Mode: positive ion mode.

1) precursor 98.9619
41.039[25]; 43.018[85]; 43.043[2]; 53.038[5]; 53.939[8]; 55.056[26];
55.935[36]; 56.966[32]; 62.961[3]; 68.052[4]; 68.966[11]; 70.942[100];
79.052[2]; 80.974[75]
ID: Likely inorganic or metal-containing ion.

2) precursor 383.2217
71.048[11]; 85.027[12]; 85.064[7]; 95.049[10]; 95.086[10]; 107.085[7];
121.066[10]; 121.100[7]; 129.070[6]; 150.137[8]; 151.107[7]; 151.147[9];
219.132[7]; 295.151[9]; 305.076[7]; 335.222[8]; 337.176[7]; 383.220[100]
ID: Best ion formula, uncertain: C24H31O4+.

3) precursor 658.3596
97.065[7] "C6H9O+"; 101.059[10] "C5H9O2+"; 110.059[6] "C6H8NO+"; 205.082[7]; 217.157[14] "C15H21O+"; 305.233[9] "C16H33O5+";
309.253[10]; 327.269[11] "C23H35O+"; 337.248[11]; 347.146[6] "C19H23O6+"; 355.258[28]; 373.274[19] "C24H37O3+";
438.227[9] "C26H32NO5+"; 464.311[8]; 482.322[100]; 483.325[10]; 583.162[5]; 620.177[6]
ID: Best ion formula, uncertain: C36H52NO10+. The call may need more than this one scan.

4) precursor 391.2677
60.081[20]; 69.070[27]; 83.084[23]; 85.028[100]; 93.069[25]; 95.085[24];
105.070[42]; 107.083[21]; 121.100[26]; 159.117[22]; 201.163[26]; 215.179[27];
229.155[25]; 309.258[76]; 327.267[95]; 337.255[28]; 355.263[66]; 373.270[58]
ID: Low-mass fragments fit 159.117 C12H15+, 105.070 C8H9+, 95.085 C7H11+, 93.069 C7H9+, 83.084 C6H11+, 69.070 C5H9+, 60.081 C3H10N+. No confident formula. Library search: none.

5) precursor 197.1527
43.018[8] "C2H3O+"; 45.034[15] "C2H5O+"; 55.054[14] "C4H7+"; 57.034[67] "C3H5O+"; 57.070[10] "C4H9+"; 69.033[15] "C4H5O+";
69.069[23] "C5H9+"; 73.028[6] "C3H5O2+"; 77.039[7] "C6H5+"; 91.054[9] "C7H7+"; 95.085[12] "C7H11+"; 97.064[25] "C6H9O+";
113.059[15] "C6H9O2+"; 127.075[8] "C7H11O2+"; 135.118[10]; 141.091[100] "C8H13O2+"; 153.128[15] "C10H17O+"; 154.077[7]
ID: Likely formula C12H20O2 ([M+H]+, ion C12H21O2+).

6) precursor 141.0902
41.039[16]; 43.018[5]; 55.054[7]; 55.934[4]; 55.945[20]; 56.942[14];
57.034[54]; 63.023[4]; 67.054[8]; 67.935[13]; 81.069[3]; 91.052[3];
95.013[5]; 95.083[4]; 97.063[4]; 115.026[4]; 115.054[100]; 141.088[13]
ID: Best ion formula, uncertain: C8H13O2+. Much of the strong signal is not assigned to this ion.

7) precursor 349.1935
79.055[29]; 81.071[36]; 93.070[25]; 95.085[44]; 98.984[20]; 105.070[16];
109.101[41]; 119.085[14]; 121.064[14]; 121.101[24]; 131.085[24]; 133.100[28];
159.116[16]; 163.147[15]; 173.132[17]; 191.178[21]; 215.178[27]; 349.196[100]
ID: Low-mass fragments fit 159.116 C12H15+, 121.101 C9H13+, 119.085 C9H11+, 109.101 C8H13+, 105.070 C8H9+, 95.085 C7H11+, 93.070 C7H9+, 81.071 C6H9+, 79.055 C6H7+. Candidate ion formulas, none certain: C19H29N2O2S+ 0.25. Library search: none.

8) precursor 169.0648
43.018[10] "C2H3O+"; 51.940[10]; 56.963[3]; 67.055[3]; 67.935[5]; 68.057[3];
79.054[4]; 81.069[3]; 81.951[4]; 93.973[3]; 96.938[7]; 96.996[3];
115.054[64] "C9H7+"; 138.972[3]; 141.069[100] "C11H9+"; 151.053[4]; 154.081[4]; 169.064[31] "C12H9O+ (precursor)"
ID: Likely formula C12H8O ([M+H]+, ion C12H9O+).
Structure candidates for C12H8O [M+H]+, most likely first: Dibenzofuran, c1ccc2c(c1)oc1ccccc12, p=15%; 1H,2H-cyclobuta[a]naphthalen-1-one, O=C1Cc2ccc3ccccc3c21, p=5%; something else, p=80%

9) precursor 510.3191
86.096[13] "C5H12N+"; 97.066[8] "C6H9O+"; 101.115[4]; 104.107[89] "C5H14NO+"; 105.108[8]; 109.101[7] "C8H13+";
123.115[4] "C9H15+"; 137.046[8]; 151.149[4] "C11H19+"; 184.072[100] "C5H15NO4P+"; 271.091[6]; 307.116[5];
335.217[5]; 335.255[11]; 457.328[4]; 492.305[23] "C24H47NO7P+"; 493.306[5]; 510.316[78] "C24H49NO8P+ (precursor)"
ID: Tentatively the lipid LPC 16:1;O (C24H48NO8P, [M+H]+).

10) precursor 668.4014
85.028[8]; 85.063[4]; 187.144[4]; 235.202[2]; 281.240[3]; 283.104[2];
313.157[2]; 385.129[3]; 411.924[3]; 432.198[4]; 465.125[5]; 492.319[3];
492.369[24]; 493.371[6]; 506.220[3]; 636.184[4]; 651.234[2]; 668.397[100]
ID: Losses from the precursor: C6H8O6 to 492.369. Low-mass fragments fit 85.028 C4H5O2+. No confident formula. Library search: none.

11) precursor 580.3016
86.096[15] "C5H12N+"; 104.107[100] "C5H14NO+"; 151.034[2]; 173.117[3]; 262.115[3]; 312.163[3];
315.216[2]; 352.815[2]; 355.047[2]; 397.234[11]; 485.145[2]; 487.092[3];
503.213[2]; 521.226[100] "C25H39NaO8P+"; 522.231[14]; 537.216[2]; 580.302[33] "C28H48NNaO8P+ (precursor)"
ID: Likely formula C28H48NO8P ([M+Na]+, ion C28H48NNaO8P+). Likely class: Glycerophospholipids.

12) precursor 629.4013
59.049[6] "C3H7O+"; 107.049[5] "C7H7O+"; 119.048[4]; 251.119[4]; 339.262[4]; 346.313[4];
414.298[100]; 415.302[13]; 432.309[40] "C26H42NO4+"; 433.315[7]; 450.317[12]; 451.317[6];
454.255[5]; 529.244[4]; 540.283[4]; 552.165[4]; 597.232[6]; 611.392[5] "C32H55N2O9+"
ID: Best ion formula, uncertain: C32H57N2O10+.
Structure candidates for C32H53NO10 [M+NH4]+, most likely first: CC(CCC(=O)NCC(=O)O)C1CCC2C3CCC4CC(OC5OC(CO)C(O)C(O)C5O)CCC4(C)C3CC(O)C12C, p=6%; CC(CCC(=O)NCC(=O)O)C1CCC2C3C(O)CC4CC(OC5OC(CO)C(O)C(O)C5O)CCC4(C)C3CCC12C (in silico), p=4%; something else, p=90%

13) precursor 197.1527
41.039[14] "C3H5+"; 43.018[8] "C2H3O+"; 43.055[6] "C3H7+"; 45.034[12] "C2H5O+"; 55.055[7] "C4H7+"; 57.034[45] "C3H5O+";
57.069[7] "C4H9+"; 69.034[9] "C4H5O+"; 69.069[7] "C5H9+"; 73.028[9] "C3H5O2+"; 97.063[9] "C6H9O+"; 107.084[6] "C8H11+";
111.080[6] "C7H11O+"; 113.059[19] "C6H9O2+"; 141.069[11]; 141.090[100] "C8H13O2+"; 153.125[10]; 169.065[12]
ID: Likely formula C12H20O2 ([M+H]+, ion C12H21O2+).

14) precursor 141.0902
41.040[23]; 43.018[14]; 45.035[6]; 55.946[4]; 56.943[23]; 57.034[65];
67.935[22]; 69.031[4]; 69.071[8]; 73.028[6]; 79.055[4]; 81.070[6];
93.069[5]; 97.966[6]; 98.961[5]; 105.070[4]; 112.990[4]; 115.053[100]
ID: Best ion formula, uncertain: C8H13O2+.

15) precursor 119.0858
41.039[20] "C3H5+"; 44.050[27]; 45.053[12]; 53.038[7] "C4H5+"; 56.942[5]; 58.065[7];
62.982[20]; 65.039[41] "C5H5+"; 77.038[18] "C6H5+"; 77.922[11]; 78.044[6]; 79.054[23] "C6H7+";
91.054[100] "C7H7+"; 103.055[24] "C8H7+"; 104.061[34]; 115.053[16]; 117.068[10]; 119.086[27] "C9H11+ (precursor)"
ID: Best ion formula, uncertain: C9H11+.

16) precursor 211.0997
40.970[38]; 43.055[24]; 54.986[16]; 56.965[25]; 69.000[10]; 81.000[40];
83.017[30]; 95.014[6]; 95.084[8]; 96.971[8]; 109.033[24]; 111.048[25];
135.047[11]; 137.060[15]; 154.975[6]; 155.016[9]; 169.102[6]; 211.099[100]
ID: Low-mass fragments fit 169.102 C13H13+, 43.055 C3H7+. No confident formula. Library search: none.

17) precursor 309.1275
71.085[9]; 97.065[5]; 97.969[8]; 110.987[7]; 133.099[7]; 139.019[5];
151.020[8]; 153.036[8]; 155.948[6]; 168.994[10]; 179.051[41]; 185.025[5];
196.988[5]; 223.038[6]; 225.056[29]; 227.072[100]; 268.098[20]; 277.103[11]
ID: Losses from the precursor: CH4O to 277.103. Low-mass fragments fit 71.085 C5H11+. No confident formula. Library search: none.

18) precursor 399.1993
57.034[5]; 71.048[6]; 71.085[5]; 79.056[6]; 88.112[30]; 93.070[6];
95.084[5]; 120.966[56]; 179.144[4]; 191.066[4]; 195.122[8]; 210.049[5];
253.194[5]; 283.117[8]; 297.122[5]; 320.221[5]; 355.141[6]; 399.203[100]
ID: Low-mass fragments fit 93.070 C7H9+, 88.112 C5H14N+, 71.085 C5H11+, 57.034 C3H5O+. No confident formula. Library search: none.

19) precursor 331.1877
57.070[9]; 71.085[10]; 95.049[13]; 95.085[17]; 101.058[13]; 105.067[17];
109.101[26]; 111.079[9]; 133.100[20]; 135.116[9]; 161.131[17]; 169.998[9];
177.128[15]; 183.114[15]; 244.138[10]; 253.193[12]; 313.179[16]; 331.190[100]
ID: Low-mass fragments fit 109.101 C8H13+, 95.085 C7H11+, 71.085 C5H11+, 57.070 C4H9+. Candidate ion formulas, none certain: C18H28NaO4+ 0.27. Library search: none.

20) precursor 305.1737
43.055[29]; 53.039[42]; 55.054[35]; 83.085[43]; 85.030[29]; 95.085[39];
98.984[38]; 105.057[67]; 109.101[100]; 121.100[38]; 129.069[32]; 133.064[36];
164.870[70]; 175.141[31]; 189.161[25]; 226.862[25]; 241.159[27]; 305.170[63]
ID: Losses from the precursor: CH2O2 + H2O to 241.159. Low-mass fragments fit 129.069 C10H9+, 121.100 C9H13+, 109.101 C8H13+, 95.085 C7H11+, 83.085 C6H11+, 55.054 C4H7+, 53.039 C4H5+, 43.055 C3H7+. No confident formula. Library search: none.

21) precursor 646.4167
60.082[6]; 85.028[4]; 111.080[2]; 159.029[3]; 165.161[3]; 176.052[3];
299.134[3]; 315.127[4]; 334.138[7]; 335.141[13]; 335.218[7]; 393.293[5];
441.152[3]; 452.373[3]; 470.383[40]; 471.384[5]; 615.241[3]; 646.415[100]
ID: Losses from the precursor: C6H8O6 to 470.383. Low-mass fragments fit 85.028 C4H5O2+, 60.082 C3H10N+. No confident formula. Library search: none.

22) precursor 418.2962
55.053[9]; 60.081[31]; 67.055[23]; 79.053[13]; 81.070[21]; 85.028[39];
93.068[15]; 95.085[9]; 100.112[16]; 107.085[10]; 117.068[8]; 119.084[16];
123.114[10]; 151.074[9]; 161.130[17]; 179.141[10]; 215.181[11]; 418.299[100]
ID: Low-mass fragments fit 107.085 C8H11+, 100.112 C6H14N+, 95.085 C7H11+, 81.070 C6H9+, 67.055 C5H7+, 60.081 C3H10N+, 55.053 C4H7+. No confident formula. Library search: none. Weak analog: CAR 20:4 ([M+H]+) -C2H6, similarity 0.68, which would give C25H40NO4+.

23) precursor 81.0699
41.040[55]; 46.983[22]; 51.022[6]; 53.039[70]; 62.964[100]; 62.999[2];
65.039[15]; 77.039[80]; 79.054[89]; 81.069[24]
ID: Best ion formula, uncertain: C6H9+. Possibly formed in the source.

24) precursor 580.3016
60.080[7] "C3H10N+"; 86.096[7] "C5H12N+"; 90.092[3]; 104.106[68] "C5H14NO+"; 133.099[4]; 146.981[8] "C2H5NaO4P+";
150.062[4]; 168.043[4]; 176.990[5]; 229.942[3]; 373.058[3]; 393.259[3];
397.235[18]; 405.237[5]; 446.168[3]; 521.226[100] "C25H39NaO8P+"; 522.231[17]; 580.298[33] "C28H48NNaO8P+ (precursor)"
ID: Likely formula C28H48NO8P ([M+Na]+, ion C28H48NNaO8P+). Likely class: Glycerophospholipids.

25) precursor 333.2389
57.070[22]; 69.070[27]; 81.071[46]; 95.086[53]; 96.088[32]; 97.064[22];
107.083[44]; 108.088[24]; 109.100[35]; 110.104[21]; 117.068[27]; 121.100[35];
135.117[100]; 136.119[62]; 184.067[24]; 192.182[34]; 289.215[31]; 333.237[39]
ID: Low-mass fragments fit 135.117 C10H15+, 95.086 C7H11+, 81.071 C6H9+, 69.070 C5H9+, 57.070 C4H9+. No confident formula. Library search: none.

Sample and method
Organism or sample type: Homo sapiens
MS platform: 6545 Q-TOF LC/MS
Project: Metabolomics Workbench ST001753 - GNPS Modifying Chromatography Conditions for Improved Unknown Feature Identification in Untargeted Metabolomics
